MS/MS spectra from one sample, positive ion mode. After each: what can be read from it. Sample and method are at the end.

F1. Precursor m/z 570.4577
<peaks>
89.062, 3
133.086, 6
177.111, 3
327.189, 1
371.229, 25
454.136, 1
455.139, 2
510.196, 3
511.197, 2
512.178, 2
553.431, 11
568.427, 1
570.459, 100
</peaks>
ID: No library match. Formula: undetermined. Mass differences fit NH3 to 553.431. By mass alone: 133.086 C6H13O3+. Observed at 2.0 min.

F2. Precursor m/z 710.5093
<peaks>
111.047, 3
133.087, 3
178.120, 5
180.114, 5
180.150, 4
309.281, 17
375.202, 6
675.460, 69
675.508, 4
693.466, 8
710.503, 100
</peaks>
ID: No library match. Ranked ion formulas (unconfirmed): C38H74NNaO7P+ (score 0.12, explains 86%). Observed at 2.1 min.

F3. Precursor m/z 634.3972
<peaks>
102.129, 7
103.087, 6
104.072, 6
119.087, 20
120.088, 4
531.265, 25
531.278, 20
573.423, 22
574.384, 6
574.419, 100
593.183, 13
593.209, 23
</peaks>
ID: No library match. Formula: undetermined. By mass alone: 119.087 C9H11+, 103.087 C4H11N2O+. Observed at 2.2 min.

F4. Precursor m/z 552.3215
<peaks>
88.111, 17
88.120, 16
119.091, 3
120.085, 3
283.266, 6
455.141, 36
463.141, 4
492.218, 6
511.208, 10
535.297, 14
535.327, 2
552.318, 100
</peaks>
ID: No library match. Formula: undetermined. Mass differences fit NH3 to 535.297. By mass alone: 88.111 C5H14N+. Observed at 2.3 min.

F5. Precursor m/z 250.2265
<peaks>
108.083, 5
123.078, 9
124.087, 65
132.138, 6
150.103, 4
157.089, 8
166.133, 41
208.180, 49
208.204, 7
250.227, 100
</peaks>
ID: Ion formula probably C15H28N3+. This scan alone may not settle the call. Observed at 2.4 min.

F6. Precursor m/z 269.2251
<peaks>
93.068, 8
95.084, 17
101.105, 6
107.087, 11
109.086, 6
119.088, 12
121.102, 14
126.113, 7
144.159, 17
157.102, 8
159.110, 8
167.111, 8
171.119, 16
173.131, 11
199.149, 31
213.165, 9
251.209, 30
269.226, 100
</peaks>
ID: Ion formula probably C20H29+. Observed at 2.5 min.

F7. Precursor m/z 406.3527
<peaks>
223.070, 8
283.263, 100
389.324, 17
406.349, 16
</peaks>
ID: Ion formula probably C22H48NO5+. Some main peaks are unassigned, so the spectrum may be mixed. Observed at 3.0 min.

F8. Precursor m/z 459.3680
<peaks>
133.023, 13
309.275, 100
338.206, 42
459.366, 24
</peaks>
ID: Ion formula probably C26H51O6+. Observed at 3.1 min.

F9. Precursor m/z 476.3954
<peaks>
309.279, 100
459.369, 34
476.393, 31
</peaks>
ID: The ion is C26H54NO6+. This scan alone may not settle the call. Some main peaks are unassigned, so the spectrum may be mixed. Observed at 3.1 min.

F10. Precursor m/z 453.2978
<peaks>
127.015, 14 C2H8O4P+
327.288, 100 C20H39O3+ loss of C2H7O4P
327.302, 13
368.284, 12
435.291, 75
453.299, 42 precursor
</peaks>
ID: Ion C22H46O7P+, likely [M+H]+ of C22H45O7P; structure open. Observed at 3.1 min.
Structure candidates for C22H45O7P [M+H]+, most likely first: CCCCCCCCCCCCCCCCC(=O)OCC(O)COP(=O)(OC)OC (in silico) 0.15; none of these 0.85

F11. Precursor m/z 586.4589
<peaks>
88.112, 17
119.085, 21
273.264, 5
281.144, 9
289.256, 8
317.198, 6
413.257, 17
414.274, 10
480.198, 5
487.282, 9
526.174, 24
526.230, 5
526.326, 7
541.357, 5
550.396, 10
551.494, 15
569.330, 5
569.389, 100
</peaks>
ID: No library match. Formula: undetermined. By mass alone: 119.085 C9H11+, 88.112 C5H14N+. Observed at 3.3 min.

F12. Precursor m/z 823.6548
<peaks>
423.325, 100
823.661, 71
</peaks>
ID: Ion formula probably C54H88NaO4+. This scan alone may not settle the call. Observed at 3.7 min.

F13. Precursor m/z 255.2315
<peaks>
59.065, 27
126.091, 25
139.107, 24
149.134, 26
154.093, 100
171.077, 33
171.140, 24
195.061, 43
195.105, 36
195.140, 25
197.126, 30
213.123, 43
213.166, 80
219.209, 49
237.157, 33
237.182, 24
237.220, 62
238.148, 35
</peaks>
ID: Ion formula probably C16H31O2+. Observed at 3.8 min.

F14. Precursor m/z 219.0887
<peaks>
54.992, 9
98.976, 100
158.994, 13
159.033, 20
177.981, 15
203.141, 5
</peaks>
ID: Reads as metal adduct ion. Observed at 3.8 min.

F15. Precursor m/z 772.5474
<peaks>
184.074, 13 C5H15NO4P+
197.082, 1 C10H13O4+
221.081, 1 C12H13O4+
293.212, 1 C18H29O3+
413.272, 2
435.315, 2
599.017, 1
677.503, 2
754.511, 4 C42H75O9P+•
772.552, 100 precursor
</peaks>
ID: Likely the lipid PC 34:3;O (C42H78NO9P, [M+H]+). Observed at 4.4 min.

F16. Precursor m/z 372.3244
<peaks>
59.064, 4
84.081, 3 C5H10N+
88.113, 5 C5H14N+
115.054, 12 C9H7+
115.070, 2
117.071, 17 C9H9+
239.238, 17 C16H31O+ loss of C9H11N
268.006, 3
268.264, 18 C17H34NO+ loss of C8H8
277.216, 5
327.010, 6
355.109, 40
355.267, 3
355.317, 7
372.329, 100 precursor
</peaks>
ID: Ion formula probably C25H42NO+. Observed at 4.9 min.
Structure candidates for C25H41NO [M+H]+, most likely first: N-[(4-ethenylphenyl)methyl]hexadecanamide, C=Cc1ccc(CNC(=O)CCCCCCCCCCCCCCC)cc1 0.24; CCCCCCCCCCCCCCCC(=O)NCC=Cc1ccccc1 (in silico) 0.11; none of these 0.65

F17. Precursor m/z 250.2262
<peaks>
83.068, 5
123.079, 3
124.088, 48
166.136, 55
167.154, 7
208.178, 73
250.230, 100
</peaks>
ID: Ion formula probably C15H28N3+. This scan alone may not settle the call. Observed at 5.0 min.

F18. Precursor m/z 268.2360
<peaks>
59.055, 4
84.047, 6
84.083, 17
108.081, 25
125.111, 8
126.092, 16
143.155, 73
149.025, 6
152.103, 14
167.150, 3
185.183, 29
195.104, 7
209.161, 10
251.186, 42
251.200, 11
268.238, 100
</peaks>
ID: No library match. Formula: undetermined. By mass alone: 143.155 C8H19N2+. Observed at 5.0 min.

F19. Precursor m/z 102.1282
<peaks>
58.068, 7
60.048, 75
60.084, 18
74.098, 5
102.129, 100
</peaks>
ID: Ion formula probably C6H16N+. Observed at 5.4 min.

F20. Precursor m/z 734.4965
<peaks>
549.486, 100 C35H65O4+ loss of C3H8NO6P
734.498, 46 precursor
</peaks>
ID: Ion formula probably C38H73NO10P+. Likely class: Glycerophospholipids. Observed at 5.4 min.

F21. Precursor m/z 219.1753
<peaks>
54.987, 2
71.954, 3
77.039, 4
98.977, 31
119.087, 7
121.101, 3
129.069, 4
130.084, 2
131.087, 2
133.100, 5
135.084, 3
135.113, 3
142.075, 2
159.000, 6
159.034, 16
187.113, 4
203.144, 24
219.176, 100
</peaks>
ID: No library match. Formula: undetermined. By mass alone: 121.101 C9H13+, 77.039 C6H5+. Observed at 5.6 min.

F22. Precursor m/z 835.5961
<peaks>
133.088, 1
184.073, 3 C5H15NO4P+
208.002, 1
283.263, 9 C18H35O2+
309.274, 10
535.369, 1 C30H52N2O4P+
577.522, 2
605.527, 3
605.554, 6
650.496, 1
650.525, 14
651.541, 6
690.494, 1
818.471, 1
818.574, 2 C47H81NO8P+ loss of NH3
827.059, 5
827.093, 2
835.594, 100 precursor
</peaks>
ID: Ion formula probably C47H84N2O8P+. Another ion of the same compound would help confirm this. Observed at 5.9 min.

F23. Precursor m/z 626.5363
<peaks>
279.232, 5 C18H31O2+
311.262, 5
313.275, 32 C19H37O3+
327.252, 8 C19H35O4+
339.296, 7
353.272, 25
591.496, 100 C37H67O5+ loss of H2O + NH3
609.508, 6 C37H69O6+ loss of NH3
626.544, 22 precursor
</peaks>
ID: Ion formula probably C37H72NO6+. Observed at 5.9 min.

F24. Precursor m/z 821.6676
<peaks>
184.074, 12 C5H15NO4P+
734.567, 100 C40H81NO8P+ loss of C5H13N
821.676, 5 precursor
</peaks>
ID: Ion formula probably C45H94N2O8P+. This scan alone may not settle the call. Observed at 6.5 min.

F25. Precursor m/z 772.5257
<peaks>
164.010, 2
184.072, 13
185.072, 4
186.078, 1
603.531, 3
603.552, 2
631.494, 11
631.527, 7
729.474, 19 C40H69NNaO7P+•
772.529, 100 precursor
</peaks>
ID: Ion C43H76NNaO7P+, likely [M+Na]+ of C43H76NO7P; structure open. Likely class: Glycerophospholipids. Observed at 6.7 min.

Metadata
Source: Homo sapiens
Material: white adipose tissue
Treatment: vehicle control (untreated)
Method: positive ion mode
Project: Metabolomics Workbench ST000675 - GNPS - Effects of rosiglitazone treatment on lipid composition
Keywords: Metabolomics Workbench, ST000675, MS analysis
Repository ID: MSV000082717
